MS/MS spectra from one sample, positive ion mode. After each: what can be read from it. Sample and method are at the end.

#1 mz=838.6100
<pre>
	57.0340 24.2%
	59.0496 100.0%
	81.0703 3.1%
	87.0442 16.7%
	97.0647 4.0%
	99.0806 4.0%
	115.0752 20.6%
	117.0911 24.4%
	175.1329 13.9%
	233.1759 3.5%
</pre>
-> Fragments with one fitting formula: 87.0442 C4H7O2+, 59.0496 C3H7O+, 57.0340 C3H5O+. No confident formula. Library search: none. It comes off at 369 s.

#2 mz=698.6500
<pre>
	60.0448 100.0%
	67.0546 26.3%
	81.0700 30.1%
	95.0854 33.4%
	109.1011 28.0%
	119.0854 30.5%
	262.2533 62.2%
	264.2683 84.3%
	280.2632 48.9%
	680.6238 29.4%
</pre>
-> Fragments with one fitting formula: 119.0854 C9H11+, 109.1011 C8H13+, 95.0854 C7H11+, 81.0700 C6H9+, 67.0546 C5H7+, 60.0448 C2H6NO+. No confident formula. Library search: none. It comes off at 369 s.

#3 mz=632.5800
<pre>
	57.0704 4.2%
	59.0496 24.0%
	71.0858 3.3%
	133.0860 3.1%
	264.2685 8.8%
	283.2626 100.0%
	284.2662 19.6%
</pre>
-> Best ion formula, uncertain: C37H78NO6+. It comes off at 369 s.
Ranked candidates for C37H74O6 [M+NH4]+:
- CCCCCCCCCCCCCCCC(=O)OCCOCCOCCOCCOCCCCCCCCCCCCC (27%)
- none of these (73%)
Fragment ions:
- 57.0704 = C4H9+
- 59.0496 = C3H7O+
- 264.2685 = C18H34N+
- 283.2626 = C18H35O2+

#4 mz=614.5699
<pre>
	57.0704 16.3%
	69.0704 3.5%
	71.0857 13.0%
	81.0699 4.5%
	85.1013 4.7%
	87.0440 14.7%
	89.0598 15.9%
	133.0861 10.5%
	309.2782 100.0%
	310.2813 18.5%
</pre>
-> Best ion formula, uncertain: C37H76NO5+. It comes off at 370 s.
Fragment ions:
- 57.0704 = C4H9+
- 71.0857 = C5H11+
- 81.0699 = C6H9+
- 85.1013 = C6H13+
- 87.0440 = C4H7O2+
- 309.2782 = C20H37O2+

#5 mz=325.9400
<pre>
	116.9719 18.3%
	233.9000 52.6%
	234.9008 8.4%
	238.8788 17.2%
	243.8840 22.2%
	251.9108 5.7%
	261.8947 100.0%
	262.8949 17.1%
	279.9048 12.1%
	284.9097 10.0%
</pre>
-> Reads as inorganic or metal-containing ion. It comes off at 371 s.

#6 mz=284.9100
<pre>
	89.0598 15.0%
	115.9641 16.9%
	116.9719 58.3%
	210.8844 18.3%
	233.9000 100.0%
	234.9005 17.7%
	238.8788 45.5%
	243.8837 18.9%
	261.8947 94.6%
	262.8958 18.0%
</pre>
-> Reads as inorganic or metal-containing ion. It comes off at 372 s.

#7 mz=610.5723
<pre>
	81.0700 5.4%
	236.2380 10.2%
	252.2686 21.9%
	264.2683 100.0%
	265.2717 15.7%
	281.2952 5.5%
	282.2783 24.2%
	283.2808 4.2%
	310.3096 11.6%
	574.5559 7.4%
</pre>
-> Best ion formula, uncertain: C38H76NO4+. This scan alone may not settle the call. It comes off at 372 s.
Fragment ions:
- 81.0700 = C6H9+
- 236.2380 = C16H30N+
- 252.2686 = C17H34N+
- 264.2683 = C18H34N+
- 282.2783 = C18H36NO+
- 310.3096 = C20H40NO+
- 574.5559 = C38H72NO2+ loss of 2 H2O

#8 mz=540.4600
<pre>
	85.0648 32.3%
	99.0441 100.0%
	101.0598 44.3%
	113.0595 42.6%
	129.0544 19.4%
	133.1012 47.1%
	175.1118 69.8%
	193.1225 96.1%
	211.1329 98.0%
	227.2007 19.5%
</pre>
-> Best ion formula, uncertain: C32H62NO5+. It comes off at 373 s.
Fragment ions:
- 85.0648 = C5H9O+
- 99.0441 = C5H7O2+
- 101.0598 = C5H9O2+
- 113.0595 = C6H9O2+
- 129.0544 = C6H9O3+
- 133.1012 = C10H13+
- 175.1118 = C12H15O+
- 193.1225 = C12H17O2+
- 211.1329 = C12H19O3+
- 227.2007 = C14H27O2+

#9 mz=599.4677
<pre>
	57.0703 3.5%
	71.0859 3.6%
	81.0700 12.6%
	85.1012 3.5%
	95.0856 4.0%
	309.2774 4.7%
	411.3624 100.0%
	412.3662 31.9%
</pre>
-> C38H63O5+; most likely C38H62O5 as [M+H]+. No structure assigned. Class: Steroids and steroid derivatives. It comes off at 374 s.
Ranked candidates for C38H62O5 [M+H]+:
- CCC(CCC(C)C1CCC2C3C(=O)C=C4CC(OC(=O)CCCCCCCC(=O)O)CCC4(C)C3CCC12C)C(C)C (in silico) (13%)
- CCCCCCCCCCCCC=CC12C(=O)OC3(C)OC4(C)OC(=O)C(=CC1CCCCCCCCCCCC)C4C32 (6%)
- none of these (81%)
Fragment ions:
- 81.0700 = C6H9+
- 309.2774 = C20H37O2+
- 411.3624 = C29H47O+

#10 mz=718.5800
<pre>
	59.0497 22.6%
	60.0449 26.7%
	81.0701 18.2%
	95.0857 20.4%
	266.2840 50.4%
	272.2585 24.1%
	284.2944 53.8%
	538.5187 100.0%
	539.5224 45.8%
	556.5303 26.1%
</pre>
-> Tentatively the lipid HexCer 34:0;O3 (C40H79NO9, [M+H]+). It comes off at 374 s.
Fragment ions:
- 59.0497 = C3H7O+
- 60.0449 = C2H6NO+
- 81.0701 = C6H9+
- 95.0857 = C7H11+
- 266.2840 = C18H36N+
- 272.2585 = C16H34NO2+
- 284.2944 = C18H38NO+
- 538.5187 = C34H68NO3+
- 556.5303 = C34H70NO4+

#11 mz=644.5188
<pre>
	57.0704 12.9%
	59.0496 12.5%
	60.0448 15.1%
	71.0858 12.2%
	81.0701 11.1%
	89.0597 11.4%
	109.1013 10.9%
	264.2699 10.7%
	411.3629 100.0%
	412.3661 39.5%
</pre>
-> Fragments with one fitting formula: 109.1013 C8H13+, 89.0597 C4H9O2+, 81.0701 C6H9+, 71.0858 C5H11+, 60.0448 C2H6NO+, 59.0496 C3H7O+, 57.0704 C4H9+. No confident formula. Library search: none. It comes off at 375 s.

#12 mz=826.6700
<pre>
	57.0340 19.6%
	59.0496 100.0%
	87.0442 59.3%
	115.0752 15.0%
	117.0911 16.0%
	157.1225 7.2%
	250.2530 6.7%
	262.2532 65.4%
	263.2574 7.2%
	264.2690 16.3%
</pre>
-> C48H92NO9+; most likely C48H91NO9 as [M+H]+. No structure assigned. This scan alone may not settle the call. It comes off at 375 s.
Fragment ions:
- 57.0340 = C3H5O+
- 59.0496 = C3H7O+
- 87.0442 = C4H7O2+
- 115.0752 = C6H11O2+
- 117.0911 = C6H13O2+
- 157.1225 = C9H17O2+
- 250.2530 = C17H32N+
- 262.2532 = C18H32N+
- 264.2690 = C18H34N+

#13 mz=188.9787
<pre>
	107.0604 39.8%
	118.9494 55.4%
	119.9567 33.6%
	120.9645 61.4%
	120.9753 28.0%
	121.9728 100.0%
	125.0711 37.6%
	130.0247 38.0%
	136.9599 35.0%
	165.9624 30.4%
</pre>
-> Reads as inorganic or metal-containing ion. This scan alone may not settle the call. It comes off at 376 s.

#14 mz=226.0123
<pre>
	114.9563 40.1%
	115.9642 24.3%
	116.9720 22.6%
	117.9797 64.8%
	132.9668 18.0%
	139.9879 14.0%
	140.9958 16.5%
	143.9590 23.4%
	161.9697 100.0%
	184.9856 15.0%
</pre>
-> Reads as inorganic or metal-containing ion. It comes off at 376 s.

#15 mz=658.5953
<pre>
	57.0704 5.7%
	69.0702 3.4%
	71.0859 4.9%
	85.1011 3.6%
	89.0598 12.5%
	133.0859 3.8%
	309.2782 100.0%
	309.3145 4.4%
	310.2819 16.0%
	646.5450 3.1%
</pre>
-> Fragments with one fitting formula: 89.0598 C4H9O2+, 57.0704 C4H9+. Candidate ion formulas, none certain: C39H80NO6+ 0.35. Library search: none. It comes off at 377 s.

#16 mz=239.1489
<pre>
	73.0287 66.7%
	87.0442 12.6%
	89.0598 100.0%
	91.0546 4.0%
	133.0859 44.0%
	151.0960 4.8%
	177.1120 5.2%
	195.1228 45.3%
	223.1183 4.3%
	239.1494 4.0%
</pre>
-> [M+H]+ of C10H22O6, probably pentaethylene glycol, OCCOCCOCCOCCOCCO. Class: Organooxygen compounds. It comes off at 377 s.
Ranked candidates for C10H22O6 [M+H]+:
- pentaethylene glycol, OCCOCCOCCOCCOCCO (87%)
- none of these (13%)
Fragment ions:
- 73.0287 = C3H5O2+
- 87.0442 = C4H7O2+
- 89.0598 = C4H9O2+
- 133.0859 = C6H13O3+
- 151.0960 = C6H15O4+ loss of C4H8O2
- 177.1120 = C8H17O4+ loss of C2H6O2
- 195.1228 = C8H19O5+ loss of C2H4O
- 223.1183 = C9H19O6+ loss of CH4
- 239.1494 = C10H23O6+ (precursor)

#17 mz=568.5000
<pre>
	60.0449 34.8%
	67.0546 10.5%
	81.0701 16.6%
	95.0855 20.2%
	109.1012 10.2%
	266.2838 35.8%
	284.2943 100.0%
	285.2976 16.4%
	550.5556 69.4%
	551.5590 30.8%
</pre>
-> Fragments with one fitting formula: 109.1012 C8H13+, 95.0855 C7H11+, 81.0701 C6H9+, 67.0546 C5H7+, 60.0449 C2H6NO+. No confident formula. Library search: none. It comes off at 379 s.

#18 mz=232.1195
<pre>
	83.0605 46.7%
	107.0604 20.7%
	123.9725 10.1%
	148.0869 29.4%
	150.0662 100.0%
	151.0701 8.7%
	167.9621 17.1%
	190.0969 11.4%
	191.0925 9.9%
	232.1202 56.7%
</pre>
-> C11H14N5O+; most likely C11H13N5O as [M+H]+. No structure assigned. It comes off at 380 s.
Fragment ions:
- 83.0605 = C4H7N2+
- 107.0604 = C6H7N2+
- 148.0869 = C8H10N3+ loss of C3H4N2O
- 150.0662 = C7H8N3O+ loss of C4H6N2
- 190.0969 = C10H12N3O+ loss of CH2N2
- 191.0925 = C9H11N4O+ loss of C2H3N
- 232.1202 = C11H14N5O+ (precursor)

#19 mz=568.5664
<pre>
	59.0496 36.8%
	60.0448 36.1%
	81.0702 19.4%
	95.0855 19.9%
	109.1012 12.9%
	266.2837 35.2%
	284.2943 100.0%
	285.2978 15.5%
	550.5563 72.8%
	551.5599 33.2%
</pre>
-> Likely the lipid Cer 36:0;O2 (C36H73NO3, [M+H]+). It comes off at 381 s.
Fragment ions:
- 59.0496 = C3H7O+
- 60.0448 = C2H6NO+
- 81.0702 = C6H9+
- 95.0855 = C7H11+
- 109.1012 = C8H13+
- 266.2837 = C18H36N+
- 284.2943 = C18H38NO+
- 550.5563 = C36H72NO2+ loss of H2O

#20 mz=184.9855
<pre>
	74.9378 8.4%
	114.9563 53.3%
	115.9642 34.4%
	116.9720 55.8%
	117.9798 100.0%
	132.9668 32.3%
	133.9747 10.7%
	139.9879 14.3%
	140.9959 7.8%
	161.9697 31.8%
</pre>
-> Reads as inorganic or metal-containing ion. It comes off at 382 s.

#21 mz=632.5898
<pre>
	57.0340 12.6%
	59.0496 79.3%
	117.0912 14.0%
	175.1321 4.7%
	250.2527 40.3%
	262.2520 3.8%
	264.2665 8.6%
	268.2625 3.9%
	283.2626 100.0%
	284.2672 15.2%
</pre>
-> Fragments with one fitting formula: 59.0496 C3H7O+, 57.0340 C3H5O+. No confident formula. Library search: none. It comes off at 383 s.

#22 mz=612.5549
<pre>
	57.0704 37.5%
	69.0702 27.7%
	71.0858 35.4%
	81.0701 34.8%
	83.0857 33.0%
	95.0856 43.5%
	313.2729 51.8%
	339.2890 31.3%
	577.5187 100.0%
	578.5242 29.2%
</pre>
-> Best ion formula, uncertain: C37H74NO5+. This scan alone may not settle the call. It comes off at 384 s.
Fragment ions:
- 57.0704 = C4H9+
- 69.0702 = C5H9+
- 71.0858 = C5H11+
- 81.0701 = C6H9+
- 83.0857 = C6H11+
- 95.0856 = C7H11+
- 313.2729 = C19H37O3+
- 339.2890 = C21H39O3+
- 577.5187 = C37H69O4+ loss of H2O + NH3

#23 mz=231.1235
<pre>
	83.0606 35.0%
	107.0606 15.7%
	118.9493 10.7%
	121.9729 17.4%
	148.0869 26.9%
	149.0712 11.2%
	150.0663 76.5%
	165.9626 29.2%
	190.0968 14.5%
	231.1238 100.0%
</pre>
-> C12H15N4O+; most likely C12H14N4O as [M+H]+. No structure assigned. This scan alone may not settle the call. It comes off at 389 s.
Fragment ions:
- 83.0606 = C4H7N2+
- 107.0606 = C6H7N2+
- 148.0869 = C8H10N3+ loss of C4H5NO
- 149.0712 = C8H9N2O+ loss of C4H6N2
- 150.0663 = C7H8N3O+ loss of C5H7N
- 190.0968 = C10H12N3O+ loss of C2H3N
- 231.1238 = C12H15N4O+ (precursor)

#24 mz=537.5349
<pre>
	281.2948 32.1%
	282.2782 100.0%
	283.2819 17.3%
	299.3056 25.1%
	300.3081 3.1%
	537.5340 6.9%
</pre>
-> Tentatively N-[2-(hexadecanoylamino)ethyl]hexadecanamide, CCCCCCCCCCCCCCCC(=O)NCCNC(=O)CCCCCCCCCCCCCCC or a related isomer (C34H68N2O2, [M+H]+). Class: Fatty Acyls. It comes off at 393 s.
Ranked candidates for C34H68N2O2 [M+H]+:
- N-[2-(hexadecanoylamino)ethyl]hexadecanamide, CCCCCCCCCCCCCCCC(=O)NCCNC(=O)CCCCCCCCCCCCCCC (68%)
- none of these (32%)
Fragment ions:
- 281.2948 = C18H37N2+
- 282.2782 = C18H36NO+
- 299.3056 = C18H39N2O+
- 537.5340 = C34H69N2O2+ (precursor)

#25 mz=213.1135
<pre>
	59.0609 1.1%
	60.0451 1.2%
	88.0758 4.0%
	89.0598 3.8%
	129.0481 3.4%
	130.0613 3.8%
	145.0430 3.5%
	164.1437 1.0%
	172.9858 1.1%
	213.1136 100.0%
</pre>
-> Fragments with one fitting formula: 89.0598 C4H9O2+, 60.0451 C2H6NO+, 59.0609 C2H7N2+. Possible markers: 89.0598 (polyethylene glycol unit). No confident formula. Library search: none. It comes off at 394 s.

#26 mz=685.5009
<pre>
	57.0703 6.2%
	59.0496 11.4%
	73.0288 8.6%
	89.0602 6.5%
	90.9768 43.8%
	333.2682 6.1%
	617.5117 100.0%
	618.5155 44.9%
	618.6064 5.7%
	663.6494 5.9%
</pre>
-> Fragments with one fitting formula: 89.0602 C4H9O2+, 73.0288 C3H5O2+, 59.0496 C3H7O+, 57.0703 C4H9+. No confident formula. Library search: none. It comes off at 397 s.

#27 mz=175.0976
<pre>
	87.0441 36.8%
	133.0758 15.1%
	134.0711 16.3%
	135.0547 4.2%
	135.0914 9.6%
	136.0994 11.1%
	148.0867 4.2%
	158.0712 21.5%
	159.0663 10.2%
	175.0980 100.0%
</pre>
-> Best ion formula, uncertain: C9H11N4+. It comes off at 398 s.
Fragment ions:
- 133.0758 = C8H9N2+ loss of CH2N2
- 134.0711 = C7H8N3+ loss of C2H3N
- 135.0914 = C8H11N2+ loss of CN2
- 148.0867 = C8H10N3+ loss of HCN
- 158.0712 = C9H8N3+ loss of NH3
- 159.0663 = C8H7N4+ loss of CH4
- 175.0980 = C9H11N4+ (precursor)

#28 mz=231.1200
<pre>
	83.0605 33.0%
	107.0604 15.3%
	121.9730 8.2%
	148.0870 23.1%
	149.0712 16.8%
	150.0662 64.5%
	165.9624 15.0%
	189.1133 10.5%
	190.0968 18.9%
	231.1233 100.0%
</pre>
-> Fragments with one fitting formula: 107.0604 C6H7N2+, 83.0605 C4H7N2+. No confident formula. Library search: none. It comes off at 400 s.

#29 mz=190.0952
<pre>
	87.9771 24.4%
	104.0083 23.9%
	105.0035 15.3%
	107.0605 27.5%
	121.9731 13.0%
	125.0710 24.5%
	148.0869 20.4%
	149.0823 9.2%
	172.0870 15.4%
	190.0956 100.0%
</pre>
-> Fragments with one fitting formula: 107.0605 C6H7N2+. No confident formula. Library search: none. It comes off at 400 s.

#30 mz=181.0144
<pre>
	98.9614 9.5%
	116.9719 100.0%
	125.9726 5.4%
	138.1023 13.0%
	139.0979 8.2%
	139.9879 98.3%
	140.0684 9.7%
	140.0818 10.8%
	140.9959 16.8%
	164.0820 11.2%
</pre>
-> Probably not a sample metabolite as such: nickel adduct ion, NiC6H9N3+. It comes off at 401 s.

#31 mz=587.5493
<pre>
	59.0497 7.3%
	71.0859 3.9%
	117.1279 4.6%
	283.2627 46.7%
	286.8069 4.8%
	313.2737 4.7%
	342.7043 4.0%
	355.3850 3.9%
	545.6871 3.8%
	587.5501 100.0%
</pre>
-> C36H72N2NaO2+; most likely C36H72N2O2 as [M+Na]+. No structure assigned. Another ion of the same compound would help confirm this. It comes off at 404 s.
Fragment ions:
- 59.0497 = C3H7O+
- 71.0859 = C5H11+
- 117.1279 = C7H17O+
- 283.2627 = C18H35O2+
- 587.5501 = C36H72N2NaO2+ (precursor)

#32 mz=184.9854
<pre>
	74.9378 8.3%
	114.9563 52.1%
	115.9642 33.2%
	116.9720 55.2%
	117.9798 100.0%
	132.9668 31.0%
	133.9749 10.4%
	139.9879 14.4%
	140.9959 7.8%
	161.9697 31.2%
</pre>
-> Reads as inorganic or metal-containing ion. It comes off at 404 s.

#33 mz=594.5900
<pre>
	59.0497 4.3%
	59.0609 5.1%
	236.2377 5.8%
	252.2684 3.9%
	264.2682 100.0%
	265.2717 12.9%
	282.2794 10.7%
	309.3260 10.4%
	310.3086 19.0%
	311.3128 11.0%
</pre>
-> Fragments with one fitting formula: 59.0609 C2H7N2+. Candidate ion formulas, none certain: C37H76N3O2+ 0.11. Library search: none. It comes off at 411 s.

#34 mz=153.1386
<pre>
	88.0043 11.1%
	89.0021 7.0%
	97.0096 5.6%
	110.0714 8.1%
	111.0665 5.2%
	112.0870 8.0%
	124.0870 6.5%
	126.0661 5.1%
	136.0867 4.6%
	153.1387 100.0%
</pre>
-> Best ion formula, uncertain: C9H17N2+. This scan alone may not settle the call. It comes off at 412 s.

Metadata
Sample origin: Homo sapiens
Instrument: Q Exactive
Extract: ethanol-water (9:1)
Time: day 14
Material: feces
Method: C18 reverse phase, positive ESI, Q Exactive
